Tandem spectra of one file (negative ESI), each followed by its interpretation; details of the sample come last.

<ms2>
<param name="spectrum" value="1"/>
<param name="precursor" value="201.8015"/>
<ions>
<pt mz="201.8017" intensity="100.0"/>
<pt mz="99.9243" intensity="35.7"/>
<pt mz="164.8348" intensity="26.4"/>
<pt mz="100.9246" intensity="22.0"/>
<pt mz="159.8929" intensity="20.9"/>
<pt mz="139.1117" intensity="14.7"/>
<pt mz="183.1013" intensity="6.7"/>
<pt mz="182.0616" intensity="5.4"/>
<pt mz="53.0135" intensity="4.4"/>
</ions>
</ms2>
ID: Likely inorganic or metal-containing ion. The spectrum may be mixed. It comes off at 3.7 min. Collision energy 21.5.

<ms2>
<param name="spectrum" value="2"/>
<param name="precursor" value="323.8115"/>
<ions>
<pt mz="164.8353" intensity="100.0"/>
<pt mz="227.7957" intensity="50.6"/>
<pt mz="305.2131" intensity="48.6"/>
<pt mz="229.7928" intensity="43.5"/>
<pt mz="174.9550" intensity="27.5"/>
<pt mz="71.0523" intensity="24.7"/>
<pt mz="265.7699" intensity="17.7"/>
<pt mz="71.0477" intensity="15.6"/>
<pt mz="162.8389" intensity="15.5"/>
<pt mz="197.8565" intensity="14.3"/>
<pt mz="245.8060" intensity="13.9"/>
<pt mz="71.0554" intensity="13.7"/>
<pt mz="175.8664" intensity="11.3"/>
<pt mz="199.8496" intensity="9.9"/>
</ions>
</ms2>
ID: Likely inorganic or metal-containing ion. It comes off at 3.7 min. Collision energy 21.5.

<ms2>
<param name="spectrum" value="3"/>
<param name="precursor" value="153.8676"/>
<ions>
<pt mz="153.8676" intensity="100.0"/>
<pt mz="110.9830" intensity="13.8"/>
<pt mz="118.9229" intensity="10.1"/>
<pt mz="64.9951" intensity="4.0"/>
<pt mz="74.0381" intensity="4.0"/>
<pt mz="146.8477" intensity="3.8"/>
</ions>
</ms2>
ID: Likely inorganic or metal-containing ion. It comes off at 3.7 min. Collision energy 21.5.

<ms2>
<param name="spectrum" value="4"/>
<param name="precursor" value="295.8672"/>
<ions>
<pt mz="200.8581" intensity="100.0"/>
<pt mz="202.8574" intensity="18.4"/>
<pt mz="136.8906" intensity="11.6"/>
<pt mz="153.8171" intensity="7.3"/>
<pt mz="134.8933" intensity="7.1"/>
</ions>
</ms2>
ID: Likely inorganic or metal-containing ion. It comes off at 3.8 min. Collision energy 21.5.

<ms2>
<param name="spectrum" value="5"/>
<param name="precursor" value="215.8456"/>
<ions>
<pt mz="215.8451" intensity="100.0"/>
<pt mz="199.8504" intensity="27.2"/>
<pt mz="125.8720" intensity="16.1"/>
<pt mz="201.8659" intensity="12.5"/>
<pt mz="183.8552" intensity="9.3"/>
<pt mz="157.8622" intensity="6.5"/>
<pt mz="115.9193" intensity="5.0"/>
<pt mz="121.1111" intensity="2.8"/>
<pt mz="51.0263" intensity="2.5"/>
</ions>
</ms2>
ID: Likely inorganic or metal-containing ion. It comes off at 3.9 min. Collision energy 21.5.

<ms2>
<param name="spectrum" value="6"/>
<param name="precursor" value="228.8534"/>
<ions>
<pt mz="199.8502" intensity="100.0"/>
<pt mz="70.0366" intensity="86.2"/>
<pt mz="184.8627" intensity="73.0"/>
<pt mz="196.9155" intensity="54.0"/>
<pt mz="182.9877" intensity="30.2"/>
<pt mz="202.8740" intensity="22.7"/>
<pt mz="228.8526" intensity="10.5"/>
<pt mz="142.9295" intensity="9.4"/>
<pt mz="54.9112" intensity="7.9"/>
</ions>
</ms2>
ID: Likely inorganic or metal-containing ion. The spectrum may be mixed. It comes off at 3.9 min. Collision energy 21.5.

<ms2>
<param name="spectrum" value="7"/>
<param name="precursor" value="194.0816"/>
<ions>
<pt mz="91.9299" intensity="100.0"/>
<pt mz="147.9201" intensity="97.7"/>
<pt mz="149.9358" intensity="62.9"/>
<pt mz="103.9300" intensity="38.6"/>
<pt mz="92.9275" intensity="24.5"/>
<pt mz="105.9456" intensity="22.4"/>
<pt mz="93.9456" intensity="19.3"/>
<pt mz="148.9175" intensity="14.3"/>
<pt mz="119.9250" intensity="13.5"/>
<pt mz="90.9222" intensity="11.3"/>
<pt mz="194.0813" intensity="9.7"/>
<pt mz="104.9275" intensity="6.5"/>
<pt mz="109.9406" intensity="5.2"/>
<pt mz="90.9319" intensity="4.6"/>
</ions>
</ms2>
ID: Likely inorganic or metal-containing ion. The spectrum may be mixed. It comes off at 4.0 min. Collision energy 21.5.

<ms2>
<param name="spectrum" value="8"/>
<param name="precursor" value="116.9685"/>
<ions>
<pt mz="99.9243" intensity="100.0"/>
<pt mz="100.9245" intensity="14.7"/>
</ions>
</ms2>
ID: Likely inorganic or metal-containing ion. This scan alone may not settle the call. The spectrum may be mixed. It comes off at 4.2 min. Collision energy 21.5.

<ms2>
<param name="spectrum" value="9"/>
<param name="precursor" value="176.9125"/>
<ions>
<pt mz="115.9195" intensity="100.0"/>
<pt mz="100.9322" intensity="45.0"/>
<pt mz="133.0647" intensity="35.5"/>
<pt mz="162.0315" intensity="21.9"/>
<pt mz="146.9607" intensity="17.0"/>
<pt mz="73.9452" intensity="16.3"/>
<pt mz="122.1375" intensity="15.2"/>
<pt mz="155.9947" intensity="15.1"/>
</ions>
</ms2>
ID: Likely inorganic or metal-containing ion. This scan alone may not settle the call. It comes off at 4.2 min. Collision energy 21.5.

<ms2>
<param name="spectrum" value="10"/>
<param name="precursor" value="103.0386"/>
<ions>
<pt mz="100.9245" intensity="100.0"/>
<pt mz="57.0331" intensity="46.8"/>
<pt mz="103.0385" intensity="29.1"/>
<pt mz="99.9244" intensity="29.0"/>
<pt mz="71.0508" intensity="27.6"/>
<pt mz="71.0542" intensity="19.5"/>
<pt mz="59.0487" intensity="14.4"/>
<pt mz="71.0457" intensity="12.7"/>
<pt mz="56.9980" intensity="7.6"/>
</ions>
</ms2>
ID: Precursor loses CH2O2 to 57.0331. The spectrum may be mixed. It comes off at 4.3 min. Collision energy 21.5.

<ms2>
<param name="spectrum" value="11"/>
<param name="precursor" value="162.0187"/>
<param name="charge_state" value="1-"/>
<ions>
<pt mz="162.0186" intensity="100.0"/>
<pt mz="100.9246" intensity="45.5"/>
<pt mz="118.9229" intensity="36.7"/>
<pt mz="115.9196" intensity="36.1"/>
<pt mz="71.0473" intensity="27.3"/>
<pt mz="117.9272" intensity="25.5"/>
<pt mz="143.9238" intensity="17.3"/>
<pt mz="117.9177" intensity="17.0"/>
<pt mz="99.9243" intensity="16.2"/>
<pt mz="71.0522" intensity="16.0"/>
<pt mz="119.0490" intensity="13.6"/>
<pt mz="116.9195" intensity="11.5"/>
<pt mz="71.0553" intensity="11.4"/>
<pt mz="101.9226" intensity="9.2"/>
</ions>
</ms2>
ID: Likely inorganic or metal-containing ion. It comes off at 4.6 min. Collision energy 21.5.

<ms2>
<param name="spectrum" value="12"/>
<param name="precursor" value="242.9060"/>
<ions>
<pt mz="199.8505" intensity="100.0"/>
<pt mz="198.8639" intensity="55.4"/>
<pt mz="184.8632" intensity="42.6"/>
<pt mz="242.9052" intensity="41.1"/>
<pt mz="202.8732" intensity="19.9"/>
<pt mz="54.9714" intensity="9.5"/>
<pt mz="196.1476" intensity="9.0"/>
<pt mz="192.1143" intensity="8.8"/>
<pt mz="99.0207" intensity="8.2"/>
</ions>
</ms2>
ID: Likely inorganic or metal-containing ion. It comes off at 4.7 min. Collision energy 21.5.

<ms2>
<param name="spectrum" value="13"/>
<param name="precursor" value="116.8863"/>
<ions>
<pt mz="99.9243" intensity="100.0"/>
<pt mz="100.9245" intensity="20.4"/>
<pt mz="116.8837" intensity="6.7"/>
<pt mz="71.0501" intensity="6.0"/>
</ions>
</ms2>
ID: Likely inorganic or metal-containing ion. This scan alone may not settle the call. The spectrum may be mixed. It comes off at 4.8 min. Collision energy 21.5.

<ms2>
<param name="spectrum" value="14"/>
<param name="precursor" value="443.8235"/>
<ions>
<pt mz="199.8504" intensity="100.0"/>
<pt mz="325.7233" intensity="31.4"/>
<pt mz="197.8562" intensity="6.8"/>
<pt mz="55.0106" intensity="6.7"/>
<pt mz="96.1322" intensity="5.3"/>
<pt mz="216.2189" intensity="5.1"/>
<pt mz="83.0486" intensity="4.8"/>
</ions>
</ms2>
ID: Likely inorganic or metal-containing ion. It comes off at 5.0 min. Collision energy 21.5.

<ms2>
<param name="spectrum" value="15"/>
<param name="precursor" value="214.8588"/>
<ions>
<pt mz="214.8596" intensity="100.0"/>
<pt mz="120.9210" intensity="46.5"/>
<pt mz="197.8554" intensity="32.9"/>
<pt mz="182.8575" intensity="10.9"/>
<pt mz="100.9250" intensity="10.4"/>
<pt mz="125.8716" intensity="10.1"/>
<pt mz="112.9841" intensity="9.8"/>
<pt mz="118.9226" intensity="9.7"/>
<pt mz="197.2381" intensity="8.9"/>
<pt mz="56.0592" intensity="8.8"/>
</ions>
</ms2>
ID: Likely inorganic or metal-containing ion. The spectrum may be mixed. It comes off at 5.3 min. Collision energy 21.5.

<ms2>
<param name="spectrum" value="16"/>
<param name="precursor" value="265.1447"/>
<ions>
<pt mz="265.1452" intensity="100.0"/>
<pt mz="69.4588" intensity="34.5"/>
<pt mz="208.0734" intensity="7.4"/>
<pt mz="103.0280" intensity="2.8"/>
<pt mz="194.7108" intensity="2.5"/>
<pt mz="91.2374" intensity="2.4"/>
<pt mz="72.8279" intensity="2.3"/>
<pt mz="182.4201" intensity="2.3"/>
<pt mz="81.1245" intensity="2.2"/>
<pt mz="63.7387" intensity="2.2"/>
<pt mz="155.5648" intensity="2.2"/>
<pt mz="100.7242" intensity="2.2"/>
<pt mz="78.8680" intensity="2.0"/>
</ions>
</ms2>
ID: Best ion formula, uncertain: C15H21O4-. This scan alone may not settle the call. It comes off at 5.4 min. Collision energy 21.5.

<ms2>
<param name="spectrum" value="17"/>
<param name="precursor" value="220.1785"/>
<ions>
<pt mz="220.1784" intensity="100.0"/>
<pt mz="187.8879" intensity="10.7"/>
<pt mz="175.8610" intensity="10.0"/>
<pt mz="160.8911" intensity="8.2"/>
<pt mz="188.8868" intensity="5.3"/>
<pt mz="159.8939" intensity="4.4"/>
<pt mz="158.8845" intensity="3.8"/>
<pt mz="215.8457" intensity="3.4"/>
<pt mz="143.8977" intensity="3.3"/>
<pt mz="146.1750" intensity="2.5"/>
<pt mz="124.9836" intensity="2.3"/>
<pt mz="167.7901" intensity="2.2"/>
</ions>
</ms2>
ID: Likely inorganic or metal-containing ion. It comes off at 5.4 min. Collision energy 21.5.

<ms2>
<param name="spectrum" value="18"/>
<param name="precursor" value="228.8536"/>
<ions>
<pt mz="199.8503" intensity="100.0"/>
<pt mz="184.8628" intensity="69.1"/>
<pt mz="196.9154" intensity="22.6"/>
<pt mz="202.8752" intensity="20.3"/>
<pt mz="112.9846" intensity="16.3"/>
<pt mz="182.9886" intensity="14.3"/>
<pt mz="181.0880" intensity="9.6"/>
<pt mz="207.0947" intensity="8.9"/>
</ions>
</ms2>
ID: Likely inorganic or metal-containing ion. It comes off at 5.5 min. Collision energy 21.5.

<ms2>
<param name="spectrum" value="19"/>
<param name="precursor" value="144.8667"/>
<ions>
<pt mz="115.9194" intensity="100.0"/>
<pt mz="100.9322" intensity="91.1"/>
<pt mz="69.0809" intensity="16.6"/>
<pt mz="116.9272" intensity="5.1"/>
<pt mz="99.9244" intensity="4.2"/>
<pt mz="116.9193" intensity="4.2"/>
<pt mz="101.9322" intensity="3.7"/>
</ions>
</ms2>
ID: Likely inorganic or metal-containing ion. The spectrum may be mixed. It comes off at 5.7 min. Collision energy 21.5.

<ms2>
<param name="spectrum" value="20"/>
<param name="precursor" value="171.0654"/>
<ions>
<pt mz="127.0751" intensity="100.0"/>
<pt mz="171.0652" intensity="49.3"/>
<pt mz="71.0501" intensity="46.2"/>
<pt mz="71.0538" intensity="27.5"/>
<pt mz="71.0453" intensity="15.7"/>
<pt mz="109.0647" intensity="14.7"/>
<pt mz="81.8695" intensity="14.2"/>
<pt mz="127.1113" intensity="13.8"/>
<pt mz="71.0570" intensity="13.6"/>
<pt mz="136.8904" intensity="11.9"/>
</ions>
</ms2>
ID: Precursor loses CO2 to 127.0751. The spectrum may be mixed. It comes off at 5.8 min. Collision energy 21.5.

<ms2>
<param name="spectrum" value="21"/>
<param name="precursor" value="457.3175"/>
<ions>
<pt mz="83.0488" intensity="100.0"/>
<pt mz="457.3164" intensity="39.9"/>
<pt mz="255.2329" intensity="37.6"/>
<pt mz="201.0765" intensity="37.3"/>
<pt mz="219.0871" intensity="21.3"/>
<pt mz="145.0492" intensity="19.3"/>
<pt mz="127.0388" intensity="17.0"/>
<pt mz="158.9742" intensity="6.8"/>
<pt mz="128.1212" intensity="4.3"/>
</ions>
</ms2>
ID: Composition C25H45O7-; not identified further. It comes off at 5.9 min. Collision energy 21.5.

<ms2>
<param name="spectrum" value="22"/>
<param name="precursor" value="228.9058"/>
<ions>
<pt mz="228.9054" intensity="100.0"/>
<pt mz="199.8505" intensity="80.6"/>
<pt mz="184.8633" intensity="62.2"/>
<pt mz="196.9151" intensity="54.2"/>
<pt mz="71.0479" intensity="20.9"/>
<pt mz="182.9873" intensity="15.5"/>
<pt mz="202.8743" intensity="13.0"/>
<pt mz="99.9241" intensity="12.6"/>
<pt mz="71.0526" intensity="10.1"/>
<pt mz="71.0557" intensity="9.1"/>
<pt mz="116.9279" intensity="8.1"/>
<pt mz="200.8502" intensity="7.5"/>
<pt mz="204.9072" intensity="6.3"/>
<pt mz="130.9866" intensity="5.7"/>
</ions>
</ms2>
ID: Likely inorganic or metal-containing ion. The spectrum may be mixed. It comes off at 5.9 min. Collision energy 21.5.

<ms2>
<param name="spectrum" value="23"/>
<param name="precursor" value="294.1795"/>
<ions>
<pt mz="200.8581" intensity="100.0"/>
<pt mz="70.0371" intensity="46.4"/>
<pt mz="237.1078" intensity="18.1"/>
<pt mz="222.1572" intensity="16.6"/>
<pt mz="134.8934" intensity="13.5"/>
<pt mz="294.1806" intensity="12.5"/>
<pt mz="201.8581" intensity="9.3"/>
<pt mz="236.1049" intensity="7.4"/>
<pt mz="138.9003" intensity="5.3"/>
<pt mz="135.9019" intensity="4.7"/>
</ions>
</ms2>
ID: Best ion formula, uncertain: C17H25O4-. The selected precursor is its M+1 isotope peak. The spectrum may be mixed. It comes off at 6.0 min. Collision energy 21.5.

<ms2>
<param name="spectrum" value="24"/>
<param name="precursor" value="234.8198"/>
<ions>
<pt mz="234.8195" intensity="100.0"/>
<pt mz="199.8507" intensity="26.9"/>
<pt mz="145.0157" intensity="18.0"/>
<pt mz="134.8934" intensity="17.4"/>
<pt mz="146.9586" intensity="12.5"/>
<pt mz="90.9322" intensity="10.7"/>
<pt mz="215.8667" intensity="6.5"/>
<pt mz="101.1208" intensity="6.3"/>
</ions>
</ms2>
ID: Likely inorganic or metal-containing ion. It comes off at 6.0 min. Collision energy 21.5.

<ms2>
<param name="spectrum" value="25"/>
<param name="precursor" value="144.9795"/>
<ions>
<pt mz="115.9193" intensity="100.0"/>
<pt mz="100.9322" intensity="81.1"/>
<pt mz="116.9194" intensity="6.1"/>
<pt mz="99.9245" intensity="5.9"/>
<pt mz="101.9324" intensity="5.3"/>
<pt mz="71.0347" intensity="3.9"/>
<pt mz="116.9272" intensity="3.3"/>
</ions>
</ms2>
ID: Likely inorganic or metal-containing ion. The spectrum may be mixed. It comes off at 6.0 min. Collision energy 21.5.

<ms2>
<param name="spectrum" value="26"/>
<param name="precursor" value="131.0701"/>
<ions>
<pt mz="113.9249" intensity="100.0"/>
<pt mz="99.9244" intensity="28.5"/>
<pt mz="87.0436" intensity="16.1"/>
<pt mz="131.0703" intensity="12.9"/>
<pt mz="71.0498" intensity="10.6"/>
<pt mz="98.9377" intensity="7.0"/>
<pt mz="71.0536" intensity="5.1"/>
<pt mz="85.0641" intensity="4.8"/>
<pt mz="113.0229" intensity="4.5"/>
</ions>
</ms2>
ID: Unassigned. The spectrum may be mixed. It comes off at 6.2 min. Collision energy 21.5.

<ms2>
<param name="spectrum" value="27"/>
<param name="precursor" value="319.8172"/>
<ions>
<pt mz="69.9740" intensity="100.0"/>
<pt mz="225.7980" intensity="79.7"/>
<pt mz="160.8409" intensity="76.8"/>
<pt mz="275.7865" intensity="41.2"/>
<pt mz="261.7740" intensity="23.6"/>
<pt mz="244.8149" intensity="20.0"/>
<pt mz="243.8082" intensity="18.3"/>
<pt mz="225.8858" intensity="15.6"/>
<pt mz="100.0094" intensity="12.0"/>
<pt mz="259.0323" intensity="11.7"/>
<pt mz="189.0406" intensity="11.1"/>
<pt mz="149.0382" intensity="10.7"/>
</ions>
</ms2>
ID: Likely inorganic or metal-containing ion. It comes off at 6.3 min. Collision energy 21.5.

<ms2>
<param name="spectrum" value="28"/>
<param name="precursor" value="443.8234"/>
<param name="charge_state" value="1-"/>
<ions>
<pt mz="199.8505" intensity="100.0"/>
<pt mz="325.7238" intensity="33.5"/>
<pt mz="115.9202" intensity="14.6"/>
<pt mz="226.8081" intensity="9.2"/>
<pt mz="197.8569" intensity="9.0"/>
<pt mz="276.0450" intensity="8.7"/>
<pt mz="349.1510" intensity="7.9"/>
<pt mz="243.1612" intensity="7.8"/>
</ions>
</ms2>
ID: Likely inorganic or metal-containing ion. It comes off at 6.3 min. Collision energy 21.5.

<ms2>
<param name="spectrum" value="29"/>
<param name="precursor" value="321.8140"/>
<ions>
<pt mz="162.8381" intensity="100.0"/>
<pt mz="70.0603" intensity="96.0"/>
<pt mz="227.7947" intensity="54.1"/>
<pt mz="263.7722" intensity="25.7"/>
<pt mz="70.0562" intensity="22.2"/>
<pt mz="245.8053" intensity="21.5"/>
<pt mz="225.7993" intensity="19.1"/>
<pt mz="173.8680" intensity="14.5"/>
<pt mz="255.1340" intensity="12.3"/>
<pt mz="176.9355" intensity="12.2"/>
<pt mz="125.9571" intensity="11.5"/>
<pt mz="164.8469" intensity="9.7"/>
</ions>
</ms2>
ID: Likely inorganic or metal-containing ion. It comes off at 6.5 min. Collision energy 21.5.

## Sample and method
Organism: Solanum lycopersicum
MS platform: Thermo Q Exactive Plus Orbitrap
Run details: material: roots; strain: Moneymaker; extract: isopropanol/chloroform/methanol lipid extraction; method: C30 reversed phase, negative mode; treatment: control (no waterlogging); chromatography: Reversed phase; Thermo Accucore C30 (150 x 2.1mm,2.6um)
Dataset: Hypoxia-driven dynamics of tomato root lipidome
